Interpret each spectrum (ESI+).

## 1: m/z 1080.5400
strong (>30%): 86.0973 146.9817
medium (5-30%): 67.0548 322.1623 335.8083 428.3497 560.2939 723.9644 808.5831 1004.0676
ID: By mass alone: 86.0973 C5H12N+, 67.0548 C5H7+. Often a marker: 86.0973 (leucine or isoleucine immonium); isomers are possible. Retention time: 6.7 min.

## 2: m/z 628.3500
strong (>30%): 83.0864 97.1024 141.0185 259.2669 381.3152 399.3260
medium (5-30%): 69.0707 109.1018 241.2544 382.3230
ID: By mass alone: 109.1018 C8H13+, 83.0864 C6H11+, 69.0707 C5H9+. Retention time: 4.0 min.

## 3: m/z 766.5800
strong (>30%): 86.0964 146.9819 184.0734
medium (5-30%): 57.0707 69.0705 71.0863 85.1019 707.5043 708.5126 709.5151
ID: Mass differences fit C3H9N to 707.5043. By mass alone: 86.0964 C5H12N+, 85.1019 C6H13+, 71.0863 C5H11+, 69.0705 C5H9+, 57.0707 C4H9+. Retention time: 5.8 min.

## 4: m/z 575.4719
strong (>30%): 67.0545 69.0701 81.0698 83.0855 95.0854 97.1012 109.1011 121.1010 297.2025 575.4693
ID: By mass alone: 121.1010 C9H13+, 109.1011 C8H13+, 97.1012 C7H13+, 95.0854 C7H11+, 83.0855 C6H11+, 81.0698 C6H9+, 69.0701 C5H9+, 67.0545 C5H7+. Retention time: 5.9 min.

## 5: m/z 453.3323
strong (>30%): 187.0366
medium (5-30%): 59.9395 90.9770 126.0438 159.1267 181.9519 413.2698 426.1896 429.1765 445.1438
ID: Candidate ion formulas, none certain: C23H50O6P+ (score 0.18, explains 39%). Retention time: 7.6 min.

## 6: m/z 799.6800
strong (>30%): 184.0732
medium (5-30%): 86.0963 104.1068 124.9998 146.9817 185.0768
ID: By mass alone: 104.1068 C5H14NO+, 86.0963 C5H12N+. Retention time: 5.0 min.

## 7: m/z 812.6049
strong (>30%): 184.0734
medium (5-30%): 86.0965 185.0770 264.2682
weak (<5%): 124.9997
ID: Tentatively the lipid PC 38:4 (C46H84NO8P, [M+H]+). The selected precursor is its M+2 isotope peak. (p = 0.58). Retention time: 7.4 min.

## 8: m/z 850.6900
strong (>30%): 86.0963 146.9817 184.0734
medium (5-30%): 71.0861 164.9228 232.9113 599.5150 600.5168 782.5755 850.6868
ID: By mass alone: 86.0963 C5H12N+, 71.0861 C5H11+. Retention time: 6.8 min.

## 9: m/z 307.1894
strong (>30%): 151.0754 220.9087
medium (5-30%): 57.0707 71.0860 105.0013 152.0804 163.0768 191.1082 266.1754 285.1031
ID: Ion formula probably C18H27O4+. (p = 0.85). Retention time: 3.6 min.
Annotated peaks: m/z 57.0707 C4H9+ | m/z 71.0860 C5H11+ | m/z 151.0754 C9H11O2+
Candidates for C18H26O4 [M+H]+, with the chance of each: 5'-Carboxy-gamma-chromanol, Cc1c(O)cc2c(c1C)OC(C)(CCCC(C)C(=O)O)CC2, p=29% | something else, p=71%

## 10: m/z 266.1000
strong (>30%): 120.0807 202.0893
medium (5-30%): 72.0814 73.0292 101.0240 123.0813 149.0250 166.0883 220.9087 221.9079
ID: Tentatively N-succinyl-phenylalanine, O=C(O)CCC(=O)NC(Cc1ccccc1)C(=O)O (C13H15NO5, [M+H]+). Class: Carboxylic acids and derivatives. (p = 0.61). Retention time: 2.2 min.
Annotated peaks: m/z 72.0814 C4H10N+ | m/z 73.0292 C3H5O2+ | m/z 101.0240 C4H5O3+ | m/z 120.0807 C8H10N+ | m/z 123.0813 C8H11O+
Candidates for C13H15NO5 [M+H]+, with the chance of each: N-succinyl-phenylalanine, O=C(O)CCC(=O)NC(Cc1ccccc1)C(=O)O, p=61% | something else, p=39%

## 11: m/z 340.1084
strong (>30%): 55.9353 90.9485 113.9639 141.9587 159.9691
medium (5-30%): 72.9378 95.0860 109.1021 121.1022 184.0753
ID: By mass alone: 109.1021 C8H13+, 95.0860 C7H11+. Retention time: 4.7 min.

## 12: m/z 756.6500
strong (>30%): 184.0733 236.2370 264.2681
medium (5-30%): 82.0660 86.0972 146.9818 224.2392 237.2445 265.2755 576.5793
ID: By mass alone: 86.0972 C5H12N+, 82.0660 C5H8N+. Retention time: 7.2 min.

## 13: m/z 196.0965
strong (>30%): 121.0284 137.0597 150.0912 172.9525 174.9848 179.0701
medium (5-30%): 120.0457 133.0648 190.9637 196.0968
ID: C10H14NO3+; most likely C10H13NO3 as [M+H]+. No structure assigned. (p = 0.74). Retention time: 0.6 min.
Annotated peaks: m/z 121.0284 C7H5O2+ (loss of C3H9NO) | m/z 133.0648 C9H9O+ (loss of CH5NO2) | m/z 137.0597 C8H9O2+ (loss of C2H5NO) | m/z 150.0912 C9H12NO+ (loss of CH2O2) | m/z 179.0701 C10H11O3+ (loss of NH3) | m/z 196.0968 C10H14NO3+ (precursor)

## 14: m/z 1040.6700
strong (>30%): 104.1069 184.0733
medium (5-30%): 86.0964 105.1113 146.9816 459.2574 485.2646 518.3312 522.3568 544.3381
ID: Ion formula probably C52H101N2O14P2+. The selected precursor is its M+1 isotope peak. (p = 0.70). Retention time: 5.2 min.

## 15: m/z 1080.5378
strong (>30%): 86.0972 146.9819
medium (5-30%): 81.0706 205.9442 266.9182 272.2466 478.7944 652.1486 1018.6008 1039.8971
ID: By mass alone: 86.0972 C5H12N+, 81.0706 C6H9+. Often a marker: 86.0972 (leucine or isoleucine immonium); isomers are possible. Retention time: 7.4 min.

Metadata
Organism: Homo sapiens
MS platform: Q Exactive
Preparation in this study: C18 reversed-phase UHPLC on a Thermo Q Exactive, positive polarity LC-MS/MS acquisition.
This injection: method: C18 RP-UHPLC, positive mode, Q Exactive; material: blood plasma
Data set: ONR HumanStudy
